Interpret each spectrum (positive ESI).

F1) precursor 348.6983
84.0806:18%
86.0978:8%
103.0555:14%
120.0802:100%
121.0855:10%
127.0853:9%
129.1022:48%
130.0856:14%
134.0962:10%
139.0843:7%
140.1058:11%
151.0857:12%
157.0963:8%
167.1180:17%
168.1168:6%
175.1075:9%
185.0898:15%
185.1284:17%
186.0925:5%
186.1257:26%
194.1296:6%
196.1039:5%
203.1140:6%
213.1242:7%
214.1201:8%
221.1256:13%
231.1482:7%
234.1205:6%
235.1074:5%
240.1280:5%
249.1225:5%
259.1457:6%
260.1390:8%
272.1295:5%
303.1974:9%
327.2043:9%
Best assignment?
Small ions: 86.0978 C5H12N+, 84.0806 C5H10N+. Possible markers: 84.0806 (lysine or pipecolate immonium). Eluted at 156 s.

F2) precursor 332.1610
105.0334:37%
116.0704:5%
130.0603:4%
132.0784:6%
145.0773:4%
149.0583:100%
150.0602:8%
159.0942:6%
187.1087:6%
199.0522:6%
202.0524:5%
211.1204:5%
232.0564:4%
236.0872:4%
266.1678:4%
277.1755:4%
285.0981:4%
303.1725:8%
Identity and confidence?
Tentative composition C16H27ClNO4+. This spectrum alone may not be enough to confirm it. Eluted at 65 s.
Peaks:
105.0334: C7H5O+
145.0773: C8H14Cl+
149.0583: C9H9O2+
159.0942: C9H16Cl+
199.0522: C10H12ClO2+
Chance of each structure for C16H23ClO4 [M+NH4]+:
0.14 O=C(OCCOCCOCCCCCCl)c1ccccc1 (in silico)
0.86 none of these

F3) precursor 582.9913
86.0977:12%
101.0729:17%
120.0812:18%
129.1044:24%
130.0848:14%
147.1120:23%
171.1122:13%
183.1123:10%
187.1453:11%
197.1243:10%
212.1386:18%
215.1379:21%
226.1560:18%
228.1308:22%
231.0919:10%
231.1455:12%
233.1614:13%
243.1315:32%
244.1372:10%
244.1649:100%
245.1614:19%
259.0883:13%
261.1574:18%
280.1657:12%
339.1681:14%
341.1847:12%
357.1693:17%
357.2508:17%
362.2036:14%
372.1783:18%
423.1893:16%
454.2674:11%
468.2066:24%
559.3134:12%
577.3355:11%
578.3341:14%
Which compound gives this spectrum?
Small ions: 120.0812 C8H10N+, 86.0977 C5H12N+. Possible markers: 120.0812 (phenylalanine immonium). Eluted at 224 s.

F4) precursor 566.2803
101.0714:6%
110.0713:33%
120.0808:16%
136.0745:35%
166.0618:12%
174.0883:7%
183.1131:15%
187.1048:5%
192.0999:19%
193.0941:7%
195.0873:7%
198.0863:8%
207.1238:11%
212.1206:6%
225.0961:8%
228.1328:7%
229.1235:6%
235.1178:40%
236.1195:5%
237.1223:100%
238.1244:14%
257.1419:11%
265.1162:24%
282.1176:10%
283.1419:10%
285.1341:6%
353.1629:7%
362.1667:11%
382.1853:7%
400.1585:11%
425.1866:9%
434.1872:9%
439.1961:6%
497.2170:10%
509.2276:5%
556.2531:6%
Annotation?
Candidate ion formulas, none certain: C25H44NO13+ (95% of fragment height). Small ions: 101.0714 C4H9N2O+. Eluted at 211 s.

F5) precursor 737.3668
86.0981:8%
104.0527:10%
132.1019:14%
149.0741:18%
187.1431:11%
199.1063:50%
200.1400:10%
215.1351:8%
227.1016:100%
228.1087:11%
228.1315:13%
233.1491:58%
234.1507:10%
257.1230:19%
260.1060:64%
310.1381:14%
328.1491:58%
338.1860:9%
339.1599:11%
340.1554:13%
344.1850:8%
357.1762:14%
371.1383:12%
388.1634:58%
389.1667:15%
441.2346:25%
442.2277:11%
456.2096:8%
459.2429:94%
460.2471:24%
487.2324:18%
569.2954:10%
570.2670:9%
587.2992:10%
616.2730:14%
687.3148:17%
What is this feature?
Small ions: 86.0981 C5H12N+. Eluted at 209 s.

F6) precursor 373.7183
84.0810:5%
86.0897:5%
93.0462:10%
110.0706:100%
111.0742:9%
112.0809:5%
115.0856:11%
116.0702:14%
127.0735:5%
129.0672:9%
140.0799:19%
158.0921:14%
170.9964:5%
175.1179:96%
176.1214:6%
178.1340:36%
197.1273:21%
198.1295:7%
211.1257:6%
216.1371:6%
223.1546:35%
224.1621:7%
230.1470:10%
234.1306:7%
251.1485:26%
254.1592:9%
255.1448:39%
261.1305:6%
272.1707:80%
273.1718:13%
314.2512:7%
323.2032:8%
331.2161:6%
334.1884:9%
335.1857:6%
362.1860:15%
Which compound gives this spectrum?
Small ions: 116.0702 C5H10NO2+, 115.0856 C5H11N2O+. Eluted at 185 s.

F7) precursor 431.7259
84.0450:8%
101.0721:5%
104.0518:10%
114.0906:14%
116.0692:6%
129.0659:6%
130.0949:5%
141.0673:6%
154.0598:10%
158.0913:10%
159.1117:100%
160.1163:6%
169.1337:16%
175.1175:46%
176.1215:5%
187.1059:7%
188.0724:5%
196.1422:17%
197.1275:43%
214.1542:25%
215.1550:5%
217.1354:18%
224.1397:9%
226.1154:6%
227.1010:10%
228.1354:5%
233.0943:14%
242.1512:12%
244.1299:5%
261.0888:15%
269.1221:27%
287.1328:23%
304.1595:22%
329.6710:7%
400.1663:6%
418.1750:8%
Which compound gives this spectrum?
Small ions: 116.0692 C5H10NO2+, 84.0450 C4H6NO+. Eluted at 166 s.

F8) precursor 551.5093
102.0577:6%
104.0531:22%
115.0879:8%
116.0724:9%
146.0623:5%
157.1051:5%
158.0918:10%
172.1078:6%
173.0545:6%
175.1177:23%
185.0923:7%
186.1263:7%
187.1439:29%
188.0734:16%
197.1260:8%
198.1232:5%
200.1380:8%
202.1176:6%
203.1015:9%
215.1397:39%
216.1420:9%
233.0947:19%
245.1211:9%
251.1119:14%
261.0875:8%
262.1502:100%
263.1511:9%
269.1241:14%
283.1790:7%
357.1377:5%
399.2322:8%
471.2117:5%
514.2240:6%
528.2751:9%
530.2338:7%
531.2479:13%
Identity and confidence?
Small ions: 116.0724 C5H10NO2+, 115.0879 C5H11N2O+. Eluted at 171 s.

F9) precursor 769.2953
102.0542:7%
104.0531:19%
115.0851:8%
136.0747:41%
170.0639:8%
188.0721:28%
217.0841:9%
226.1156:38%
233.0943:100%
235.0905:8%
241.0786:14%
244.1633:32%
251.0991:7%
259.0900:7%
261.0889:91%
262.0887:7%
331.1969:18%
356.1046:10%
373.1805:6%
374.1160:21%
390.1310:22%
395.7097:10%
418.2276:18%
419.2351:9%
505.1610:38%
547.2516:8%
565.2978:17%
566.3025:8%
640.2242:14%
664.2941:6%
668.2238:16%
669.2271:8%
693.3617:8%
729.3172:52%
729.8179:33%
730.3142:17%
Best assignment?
Small ions: 115.0851 C5H11N2O+, 102.0542 C4H8NO2+. Eluted at 184 s.

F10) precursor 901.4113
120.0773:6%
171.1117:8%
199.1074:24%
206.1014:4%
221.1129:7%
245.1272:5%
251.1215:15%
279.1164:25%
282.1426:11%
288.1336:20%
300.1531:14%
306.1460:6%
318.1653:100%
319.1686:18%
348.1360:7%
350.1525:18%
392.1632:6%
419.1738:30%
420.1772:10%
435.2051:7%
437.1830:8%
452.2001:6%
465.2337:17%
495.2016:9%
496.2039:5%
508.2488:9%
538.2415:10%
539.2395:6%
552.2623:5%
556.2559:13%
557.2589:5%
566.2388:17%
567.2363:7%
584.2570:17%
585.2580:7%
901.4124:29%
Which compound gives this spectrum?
Tentative composition C42H61N8O12S+. Eluted at 216 s.
Peaks:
120.0773: C3H10N3O2+
901.4124: C42H61N8O12S+ (precursor)

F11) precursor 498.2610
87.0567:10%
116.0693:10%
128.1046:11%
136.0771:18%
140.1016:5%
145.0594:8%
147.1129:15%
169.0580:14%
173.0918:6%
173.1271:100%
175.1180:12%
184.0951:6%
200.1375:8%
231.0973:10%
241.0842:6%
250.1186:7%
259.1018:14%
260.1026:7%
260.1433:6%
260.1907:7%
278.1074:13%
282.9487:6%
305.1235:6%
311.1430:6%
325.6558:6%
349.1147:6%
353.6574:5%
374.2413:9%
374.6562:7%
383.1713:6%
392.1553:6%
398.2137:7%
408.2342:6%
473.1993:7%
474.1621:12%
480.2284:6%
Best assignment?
Small ions: 116.0693 C5H10NO2+, 87.0567 C3H7N2O+. Eluted at 165 s.

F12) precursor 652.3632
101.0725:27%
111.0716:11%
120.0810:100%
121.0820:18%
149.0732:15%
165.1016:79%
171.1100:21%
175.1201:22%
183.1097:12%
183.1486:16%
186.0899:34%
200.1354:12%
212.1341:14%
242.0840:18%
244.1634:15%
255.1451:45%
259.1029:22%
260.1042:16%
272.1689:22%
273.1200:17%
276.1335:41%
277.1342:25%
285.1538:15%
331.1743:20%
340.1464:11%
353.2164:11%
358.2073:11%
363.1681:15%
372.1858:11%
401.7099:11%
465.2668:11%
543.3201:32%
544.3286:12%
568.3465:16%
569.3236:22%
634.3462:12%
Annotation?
Losses from the precursor: H2O to 634.3462. Small ions: 101.0725 C4H9N2O+. Eluted at 208 s.

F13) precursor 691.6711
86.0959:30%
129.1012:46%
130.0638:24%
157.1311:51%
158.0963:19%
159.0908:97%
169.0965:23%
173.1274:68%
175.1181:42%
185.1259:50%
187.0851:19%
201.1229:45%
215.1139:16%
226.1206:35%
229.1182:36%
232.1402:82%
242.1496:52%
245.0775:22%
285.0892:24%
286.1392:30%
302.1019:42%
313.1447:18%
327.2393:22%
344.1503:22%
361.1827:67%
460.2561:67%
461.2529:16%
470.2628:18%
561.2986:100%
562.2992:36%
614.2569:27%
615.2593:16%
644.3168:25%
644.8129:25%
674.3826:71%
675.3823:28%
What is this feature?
Small ions: 86.0959 C5H12N+. Possible markers: 86.0959 (leucine or isoleucine immonium). Eluted at 225 s.

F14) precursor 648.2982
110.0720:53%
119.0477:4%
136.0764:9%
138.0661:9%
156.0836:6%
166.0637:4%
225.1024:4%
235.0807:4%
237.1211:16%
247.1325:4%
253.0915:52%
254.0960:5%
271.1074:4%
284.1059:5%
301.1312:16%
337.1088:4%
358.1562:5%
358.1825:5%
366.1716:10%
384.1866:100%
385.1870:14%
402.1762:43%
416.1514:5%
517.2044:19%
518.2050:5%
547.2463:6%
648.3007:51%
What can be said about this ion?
Likely formula C29H41N7O10 ([M+H]+, ion C29H42N7O10+). Eluted at 114 s.
Peaks:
110.0720: C5H8N3+
136.0764: C8H10NO+
138.0661: C6H8N3O+
166.0637: C12H8N+
225.1024: C14H13N2O+
271.1074: C15H15N2O3+
358.1562: C10H24N5O9+
547.2463: C25H35N6O8+
648.3007: C29H42N7O10+ (precursor)

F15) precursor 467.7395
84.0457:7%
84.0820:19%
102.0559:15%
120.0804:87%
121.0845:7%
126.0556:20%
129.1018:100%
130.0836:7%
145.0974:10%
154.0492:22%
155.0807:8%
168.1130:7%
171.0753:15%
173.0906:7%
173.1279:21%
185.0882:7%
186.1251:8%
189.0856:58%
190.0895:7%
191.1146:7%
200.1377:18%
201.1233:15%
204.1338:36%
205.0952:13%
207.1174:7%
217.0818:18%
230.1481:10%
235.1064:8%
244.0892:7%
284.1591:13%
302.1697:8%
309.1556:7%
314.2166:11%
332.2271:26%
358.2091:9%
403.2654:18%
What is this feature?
Small ions: 102.0559 C4H8NO2+, 84.0820 C5H10N+, 84.0457 C4H6NO+. Possible markers: 84.0820 (lysine or pipecolate immonium). Eluted at 169 s.

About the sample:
Species: Mus musculus
Acquired on: impact
Material: caecum tissue
Health: colorectal cancer
Method: C18 RP-UHPLC, Bruker Maxis Impact, positive ESI
Extract: methanol-water (1:1)
Project: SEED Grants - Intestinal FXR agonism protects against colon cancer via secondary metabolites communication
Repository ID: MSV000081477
